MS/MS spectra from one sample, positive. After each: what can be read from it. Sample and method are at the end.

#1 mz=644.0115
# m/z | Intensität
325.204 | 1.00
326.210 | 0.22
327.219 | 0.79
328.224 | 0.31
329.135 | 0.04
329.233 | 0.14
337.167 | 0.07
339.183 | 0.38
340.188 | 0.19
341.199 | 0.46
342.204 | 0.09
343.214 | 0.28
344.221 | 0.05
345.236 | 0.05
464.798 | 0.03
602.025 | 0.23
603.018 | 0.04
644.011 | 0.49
Likely inorganic or metal-containing ion. A better scan would help confirm this. Estimated probability 0.78. Retention time: 0.0 min.

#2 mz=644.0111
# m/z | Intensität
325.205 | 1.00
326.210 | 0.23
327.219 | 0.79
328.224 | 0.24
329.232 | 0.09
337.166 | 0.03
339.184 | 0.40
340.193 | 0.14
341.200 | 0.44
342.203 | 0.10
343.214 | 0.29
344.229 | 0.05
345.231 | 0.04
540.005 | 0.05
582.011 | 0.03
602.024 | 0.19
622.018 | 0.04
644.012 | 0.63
Likely inorganic or metal-containing ion. A better scan would help confirm this. Estimated probability 0.78. Retention time: 0.0 min.

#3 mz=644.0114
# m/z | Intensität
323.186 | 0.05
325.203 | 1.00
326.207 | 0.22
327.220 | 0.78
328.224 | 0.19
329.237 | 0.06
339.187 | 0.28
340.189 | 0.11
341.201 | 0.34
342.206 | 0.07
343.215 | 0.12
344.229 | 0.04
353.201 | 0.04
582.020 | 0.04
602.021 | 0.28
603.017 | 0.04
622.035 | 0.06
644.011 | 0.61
Likely inorganic or metal-containing ion. A better scan would help confirm this. Estimated probability 0.78. Retention time: 0.1 min.

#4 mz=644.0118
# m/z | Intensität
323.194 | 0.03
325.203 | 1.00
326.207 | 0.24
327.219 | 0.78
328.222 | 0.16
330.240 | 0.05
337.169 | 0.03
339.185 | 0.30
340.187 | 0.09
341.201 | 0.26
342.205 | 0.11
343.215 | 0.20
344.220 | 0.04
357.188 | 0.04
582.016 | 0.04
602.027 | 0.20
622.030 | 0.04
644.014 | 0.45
Likely inorganic or metal-containing ion. A better scan would help confirm this. Estimated probability 0.78. Retention time: 0.1 min.

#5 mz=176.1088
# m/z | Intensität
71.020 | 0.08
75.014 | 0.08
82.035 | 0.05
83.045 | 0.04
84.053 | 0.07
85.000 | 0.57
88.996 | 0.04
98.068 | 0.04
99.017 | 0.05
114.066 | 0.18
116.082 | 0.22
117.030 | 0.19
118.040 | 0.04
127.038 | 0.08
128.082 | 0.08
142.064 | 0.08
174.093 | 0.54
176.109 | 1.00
No formula scored well. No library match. Retention time: 0.3 min.

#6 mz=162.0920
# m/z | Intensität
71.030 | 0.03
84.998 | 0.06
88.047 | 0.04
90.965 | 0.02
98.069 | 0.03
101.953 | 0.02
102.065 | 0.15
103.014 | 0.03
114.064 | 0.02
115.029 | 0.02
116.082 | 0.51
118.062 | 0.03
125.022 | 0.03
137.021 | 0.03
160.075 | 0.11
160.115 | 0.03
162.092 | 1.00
Tentative composition C10H12NO+. A better scan would help confirm this. Retention time: 0.3 min.

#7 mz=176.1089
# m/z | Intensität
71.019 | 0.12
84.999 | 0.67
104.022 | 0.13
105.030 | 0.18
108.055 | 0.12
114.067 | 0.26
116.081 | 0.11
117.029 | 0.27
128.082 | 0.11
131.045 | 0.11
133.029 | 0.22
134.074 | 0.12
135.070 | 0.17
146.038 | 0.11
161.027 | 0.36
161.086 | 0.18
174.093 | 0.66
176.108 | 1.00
No formula scored well. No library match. Retention time: 0.3 min.

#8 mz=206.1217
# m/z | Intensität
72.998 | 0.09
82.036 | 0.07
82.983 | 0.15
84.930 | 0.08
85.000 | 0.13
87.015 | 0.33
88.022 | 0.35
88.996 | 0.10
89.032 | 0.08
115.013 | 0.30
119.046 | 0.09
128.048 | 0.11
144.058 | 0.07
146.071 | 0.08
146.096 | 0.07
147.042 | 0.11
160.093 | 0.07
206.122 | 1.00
No formula scored well. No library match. Retention time: 0.3 min.

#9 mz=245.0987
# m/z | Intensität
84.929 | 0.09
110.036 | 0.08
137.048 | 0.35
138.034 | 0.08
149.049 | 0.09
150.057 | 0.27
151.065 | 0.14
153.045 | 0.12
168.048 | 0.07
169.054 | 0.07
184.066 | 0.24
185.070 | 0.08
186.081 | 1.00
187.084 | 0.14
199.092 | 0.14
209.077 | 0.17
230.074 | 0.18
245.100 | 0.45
Losses from the precursor: 2 H2O to 209.077, CH2O2 to 199.092. No formula scored well. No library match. Retention time: 0.6 min.

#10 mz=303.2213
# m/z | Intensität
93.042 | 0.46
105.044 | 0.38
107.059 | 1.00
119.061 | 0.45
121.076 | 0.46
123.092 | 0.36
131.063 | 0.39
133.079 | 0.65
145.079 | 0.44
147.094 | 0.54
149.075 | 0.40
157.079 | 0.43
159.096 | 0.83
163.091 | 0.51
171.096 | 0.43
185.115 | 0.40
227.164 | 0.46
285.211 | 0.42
Losses from the precursor: H2O to 285.211. No formula scored well. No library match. Retention time: 1.7 min.

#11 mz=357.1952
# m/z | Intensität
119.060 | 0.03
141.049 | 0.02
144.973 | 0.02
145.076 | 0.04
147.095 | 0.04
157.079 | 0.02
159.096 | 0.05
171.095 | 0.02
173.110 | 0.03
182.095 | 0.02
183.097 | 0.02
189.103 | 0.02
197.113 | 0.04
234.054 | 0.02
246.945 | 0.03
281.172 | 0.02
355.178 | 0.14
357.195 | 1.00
Small ions: 145.076 C9H9N2+, 119.060 C7H7N2+. No formula scored well. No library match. Retention time: 2.1 min.

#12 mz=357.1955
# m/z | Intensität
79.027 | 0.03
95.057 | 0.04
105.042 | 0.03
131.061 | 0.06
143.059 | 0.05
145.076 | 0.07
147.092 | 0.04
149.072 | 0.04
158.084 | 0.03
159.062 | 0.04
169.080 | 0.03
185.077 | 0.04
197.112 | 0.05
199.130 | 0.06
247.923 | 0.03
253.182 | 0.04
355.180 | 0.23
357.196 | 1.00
Small ions: 147.092 C9H11N2+, 145.076 C9H9N2+. No formula scored well. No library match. Retention time: 2.1 min.

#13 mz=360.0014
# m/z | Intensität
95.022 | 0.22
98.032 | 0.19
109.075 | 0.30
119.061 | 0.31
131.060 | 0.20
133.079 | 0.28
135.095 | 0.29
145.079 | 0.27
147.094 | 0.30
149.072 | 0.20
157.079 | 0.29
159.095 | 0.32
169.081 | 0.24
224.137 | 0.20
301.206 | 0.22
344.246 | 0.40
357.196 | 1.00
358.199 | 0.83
Small ions: 131.060 C8H7N2+, 119.061 C7H7N2+. No formula scored well. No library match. Retention time: 2.4 min.

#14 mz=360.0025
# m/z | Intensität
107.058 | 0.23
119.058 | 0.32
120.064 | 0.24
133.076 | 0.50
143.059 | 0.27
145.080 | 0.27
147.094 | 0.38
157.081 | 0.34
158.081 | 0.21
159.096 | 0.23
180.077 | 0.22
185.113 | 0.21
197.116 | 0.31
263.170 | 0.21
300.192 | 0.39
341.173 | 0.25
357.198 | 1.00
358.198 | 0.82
Small ions: 158.081 C7H12NO3+, 133.076 C8H9N2+. No formula scored well. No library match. Retention time: 2.4 min.

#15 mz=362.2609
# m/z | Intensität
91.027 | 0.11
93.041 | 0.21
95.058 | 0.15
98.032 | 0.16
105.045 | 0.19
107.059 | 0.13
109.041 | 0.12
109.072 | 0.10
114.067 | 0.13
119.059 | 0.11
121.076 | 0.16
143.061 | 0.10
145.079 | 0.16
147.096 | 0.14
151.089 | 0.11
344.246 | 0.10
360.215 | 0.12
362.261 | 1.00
Small ions: 143.061 C9H7N2+, 121.076 C7H9N2+, 105.045 C6H5N2+. No formula scored well. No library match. Retention time: 2.6 min.

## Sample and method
Source: Sarcophyton glaucum
MS platform: maXis
Genotype: clade F
Method: C18 reverse phase, ESI positive, maXis
Material: soft coral tissue, dried
Latitude and longitude as deposited: 7.70 N, 134.56 E
Extract: dichloromethane-methanol (1:1)
Data set: Sarcophyton coral samples from Palau
